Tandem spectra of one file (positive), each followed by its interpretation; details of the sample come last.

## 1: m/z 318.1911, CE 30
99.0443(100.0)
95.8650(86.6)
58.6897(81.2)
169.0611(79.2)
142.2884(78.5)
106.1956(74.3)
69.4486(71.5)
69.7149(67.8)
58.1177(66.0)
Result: Composition C15H28NO6+; not identified further. A better scan would help confirm this. Some main peaks are unassigned, so the spectrum may be mixed. Elutes at 16.5 min.

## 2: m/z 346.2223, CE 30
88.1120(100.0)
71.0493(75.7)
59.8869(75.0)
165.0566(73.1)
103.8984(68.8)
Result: Best ion formula, uncertain: C17H32NO6+. A better scan would help confirm this. Elutes at 16.5 min.

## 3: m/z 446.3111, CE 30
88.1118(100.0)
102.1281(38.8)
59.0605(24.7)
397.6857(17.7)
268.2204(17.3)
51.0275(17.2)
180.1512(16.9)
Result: Low-mass fragments fit 88.1118 C5H14N+, 59.0605 C2H7N2+. The spectrum may be mixed. Elutes at 16.5 min.

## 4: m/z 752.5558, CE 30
164.0082(100.0) C2H8NNaO4P+
709.5148(93.3) C39H75NaO7P+ (loss of C2H5N)
120.9658(70.2)
307.2988(34.0) C21H39O+
752.5554(27.1) precursor
589.5560(25.5) C39H73O3+
441.2375(24.9) C21H39NaO6P+
611.5392(19.7)
250.2535(17.2) C17H32N+
145.9974(15.0) C2H6NNaO3P+
95.0854(13.9) C7H11+
97.0645(13.0) C6H9O+
121.1008(11.4) C9H13+
710.5209(10.5)
135.1162(9.8) C10H15+
414.2740(9.5) C20H42NNaO4P+
81.0698(9.1) C6H9+
88.1120(9.1) C5H14N+
83.0856(8.2) C6H11+
109.1011(8.1) C8H13+
97.1012(7.9) C7H13+
176.9928(6.9) C3H7NaO5P+
123.1168(5.6) C9H15+
149.1327(4.9) C11H17+
445.2698(4.6) C23H42O6P+
629.5483(4.5) C39H74NaO4+
107.0859(4.4) C8H11+
111.1169(4.3) C8H15+
Result: Likely the lipid PE O-36:2 (C41H80NO7P, [M+Na]+). Another ion of the same compound would help confirm this. Elutes at 16.5 min.

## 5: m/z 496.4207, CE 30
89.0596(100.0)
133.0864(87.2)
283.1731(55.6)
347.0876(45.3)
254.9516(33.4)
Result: Best ion formula, uncertain: C26H58NO7+. The spectrum may be mixed. Elutes at 16.5 min.
Structure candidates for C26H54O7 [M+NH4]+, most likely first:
3,6,9,12,15,18-Hexaoxadotriacontan-1-ol, CCCCCCCCCCCCCCOCCOCCOCCOCCOCCOCCO 0.26
not listed 0.74

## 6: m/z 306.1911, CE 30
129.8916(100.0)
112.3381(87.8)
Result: Best ion formula, uncertain: C14H28NO6+. A better scan would help confirm this. Some main peaks are unassigned, so the spectrum may be mixed. Elutes at 16.5 min.

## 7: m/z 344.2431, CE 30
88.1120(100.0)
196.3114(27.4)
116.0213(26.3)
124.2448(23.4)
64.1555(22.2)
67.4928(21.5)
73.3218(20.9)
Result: Composition C18H34NO5+; not identified further. A better scan would help confirm this. Some main peaks are unassigned, so the spectrum may be mixed. The spectrum may be mixed. Elutes at 16.5 min.

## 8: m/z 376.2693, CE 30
88.1121(100.0) C5H14N+
72.3306(28.3)
69.4188(23.4)
79.5918(22.0)
86.1559(21.4)
Result: Best ion formula, uncertain: C19H38NO6+. A better scan would help confirm this. The spectrum may be mixed. Elutes at 16.5 min.

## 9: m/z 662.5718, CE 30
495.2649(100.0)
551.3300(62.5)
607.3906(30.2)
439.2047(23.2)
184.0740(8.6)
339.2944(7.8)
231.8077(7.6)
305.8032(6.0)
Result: Composition C41H76NO5+; not identified further. Some main peaks are unassigned, so the spectrum may be mixed. Elutes at 16.5 min.

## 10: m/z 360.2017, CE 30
88.1119(100.0) C5H14N+
222.2664(28.1)
160.8889(25.2)
66.9766(22.9)
Result: Best ion formula, uncertain: C17H30NO7+. Another ion of the same compound would help confirm this. The spectrum may be mixed. Elutes at 16.5 min.

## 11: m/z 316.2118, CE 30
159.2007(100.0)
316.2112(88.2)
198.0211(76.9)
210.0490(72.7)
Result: Best ion formula, uncertain: C16H30NO5+. A better scan would help confirm this. Some main peaks are unassigned, so the spectrum may be mixed. Elutes at 16.5 min.

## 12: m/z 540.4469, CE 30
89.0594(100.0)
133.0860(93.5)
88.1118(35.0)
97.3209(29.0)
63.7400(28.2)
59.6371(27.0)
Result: Best ion formula, uncertain: C28H62NO8+. The spectrum may be mixed. Elutes at 16.5 min.

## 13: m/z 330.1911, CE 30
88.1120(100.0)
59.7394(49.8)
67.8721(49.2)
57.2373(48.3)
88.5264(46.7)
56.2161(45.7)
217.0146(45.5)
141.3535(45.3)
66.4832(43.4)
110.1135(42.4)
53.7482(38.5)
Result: Best ion formula, uncertain: C16H28NO6+. A better scan would help confirm this. Some main peaks are unassigned, so the spectrum may be mixed. The spectrum may be mixed. Elutes at 16.5 min.

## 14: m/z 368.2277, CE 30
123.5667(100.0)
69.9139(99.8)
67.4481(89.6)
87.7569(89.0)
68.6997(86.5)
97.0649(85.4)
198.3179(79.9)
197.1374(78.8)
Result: Best ion formula, uncertain: C16H34NO8+. Another ion of the same compound would help confirm this. Some main peaks are unassigned, so the spectrum may be mixed. Elutes at 16.5 min.

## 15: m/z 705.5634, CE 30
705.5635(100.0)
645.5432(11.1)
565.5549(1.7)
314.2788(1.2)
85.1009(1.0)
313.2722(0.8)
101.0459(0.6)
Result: Tentatively the lipid PE O-34:1 (C39H78NO7P, [M+H]+). What was isolated is the M+1 isotope of that ion. Elutes at 16.5 min.

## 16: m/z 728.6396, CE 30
339.2890(100.0) C21H39O3+
392.2923(20.3) C24H40O4+•
294.3159(7.0) C20H40N+
95.0854(6.8) C7H11+
97.1009(5.3) C7H13+
307.2995(4.8) C21H39O+
81.0698(4.6) C6H9+
135.1166(4.4) C10H15+
83.0854(4.3) C6H11+
109.1008(4.1) C8H13+
121.1010(4.1) C9H13+
265.2524(4.0) C18H33O+
149.1323(2.6)
111.1164(2.2)
97.0645(2.1)
247.2426(2.0)
107.0854(1.8)
123.1168(1.7)
93.0696(1.6)
308.2943(1.4)
85.1009(1.4)
589.5532(1.4)
Result: Best ion formula, uncertain: C43H86NO7+. A better scan would help confirm this. Elutes at 16.5 min.

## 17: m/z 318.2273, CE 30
99.0439(100.0) C5H7O2+
115.0751(84.6) C6H11O2+
101.0597(76.6) C5H9O2+
97.0648(70.9) C6H9O+
113.0589(56.7) C6H9O2+
164.0485(56.7)
51.0075(51.2) H3O3+
129.1367(50.0)
206.9210(48.4)
137.0487(45.4)
Result: Best ion formula, uncertain: C16H32NO5+. The spectrum may be mixed. Elutes at 16.5 min.

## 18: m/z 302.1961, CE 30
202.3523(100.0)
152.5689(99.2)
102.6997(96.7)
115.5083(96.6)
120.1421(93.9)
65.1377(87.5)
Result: Composition C15H28NO5+; not identified further. A better scan would help confirm this. Some main peaks are unassigned, so the spectrum may be mixed. Elutes at 16.5 min.

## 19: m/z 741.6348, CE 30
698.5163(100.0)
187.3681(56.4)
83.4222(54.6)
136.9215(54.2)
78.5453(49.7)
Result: Best ion formula, uncertain: C43H85N2O7+. Another ion of the same compound would help confirm this. Some main peaks are unassigned, so the spectrum may be mixed. Elutes at 16.5 min.

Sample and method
Source: Caenorhabditis elegans
Instrument: Thermo Orbitrap ID-X Tribrid
Medium: NGM plates with OP50, 51 mM NaCl
Method: positive mode lipidomics, C18
Genotype: osm-8(dr170) mutant
Material: whole worms (day 1 adults)
Time: day 1 adult
Sample: sample source: C.Elegans tissue
Dataset: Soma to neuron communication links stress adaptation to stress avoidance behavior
